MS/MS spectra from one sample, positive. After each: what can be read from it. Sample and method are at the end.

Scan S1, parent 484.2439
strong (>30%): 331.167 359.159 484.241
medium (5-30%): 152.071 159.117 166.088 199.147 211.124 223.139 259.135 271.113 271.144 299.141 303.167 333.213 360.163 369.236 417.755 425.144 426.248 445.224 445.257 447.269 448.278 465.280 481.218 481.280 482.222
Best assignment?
Small ions: 159.117 C12H15+, 152.071 C8H10NO2+. Retention 269 s.

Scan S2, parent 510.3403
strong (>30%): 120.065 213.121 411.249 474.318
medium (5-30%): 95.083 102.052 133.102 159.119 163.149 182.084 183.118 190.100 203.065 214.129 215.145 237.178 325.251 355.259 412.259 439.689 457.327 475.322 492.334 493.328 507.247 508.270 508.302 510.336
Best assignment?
Best ion formula, uncertain: C28H48NO7+. A better scan would help confirm this. Retention 266 s.

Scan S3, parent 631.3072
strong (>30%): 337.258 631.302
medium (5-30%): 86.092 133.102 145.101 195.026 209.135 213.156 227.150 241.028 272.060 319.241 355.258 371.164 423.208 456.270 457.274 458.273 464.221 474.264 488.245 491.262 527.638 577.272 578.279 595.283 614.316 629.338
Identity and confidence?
Small ions: 145.101 C11H13+. Retention 267 s.

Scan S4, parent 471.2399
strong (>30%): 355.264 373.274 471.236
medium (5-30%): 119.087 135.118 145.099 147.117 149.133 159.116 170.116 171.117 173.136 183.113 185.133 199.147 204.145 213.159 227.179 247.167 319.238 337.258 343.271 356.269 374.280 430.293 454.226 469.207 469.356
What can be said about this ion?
Best ion formula, uncertain: C24H39O7S+. Retention 270 s.

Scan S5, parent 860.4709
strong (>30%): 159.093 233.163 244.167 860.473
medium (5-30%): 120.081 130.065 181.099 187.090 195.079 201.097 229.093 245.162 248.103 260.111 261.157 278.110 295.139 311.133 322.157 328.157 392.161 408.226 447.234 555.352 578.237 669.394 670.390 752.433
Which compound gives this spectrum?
Small ions: 130.065 C9H8N+, 120.081 C8H10N+. Possible markers: 120.081 (phenylalanine immonium). Retention 234 s.

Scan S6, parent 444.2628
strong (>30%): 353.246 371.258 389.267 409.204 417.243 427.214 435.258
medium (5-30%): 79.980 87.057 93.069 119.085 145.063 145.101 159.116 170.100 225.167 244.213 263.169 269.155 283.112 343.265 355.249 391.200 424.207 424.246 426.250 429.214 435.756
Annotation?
Small ions: 159.116 C12H15+, 145.101 C11H13+, 119.085 C9H11+. Retention 254 s.

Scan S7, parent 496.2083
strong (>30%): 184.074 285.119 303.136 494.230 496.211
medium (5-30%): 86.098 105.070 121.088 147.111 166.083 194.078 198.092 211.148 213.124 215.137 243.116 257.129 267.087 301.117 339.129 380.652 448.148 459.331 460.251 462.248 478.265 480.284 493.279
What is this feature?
Small ions: 105.070 C8H9+. Retention 246 s.

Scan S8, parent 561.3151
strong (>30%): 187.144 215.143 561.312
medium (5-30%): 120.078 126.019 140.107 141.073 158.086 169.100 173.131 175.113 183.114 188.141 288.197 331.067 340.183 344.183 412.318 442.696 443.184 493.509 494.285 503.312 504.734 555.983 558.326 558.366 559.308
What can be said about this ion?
Small ions: 169.100 C13H13+, 126.019 C5H4NO3+. Retention 233 s.

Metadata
Sample origin: Mus musculus
Instrument: maXis
Preparation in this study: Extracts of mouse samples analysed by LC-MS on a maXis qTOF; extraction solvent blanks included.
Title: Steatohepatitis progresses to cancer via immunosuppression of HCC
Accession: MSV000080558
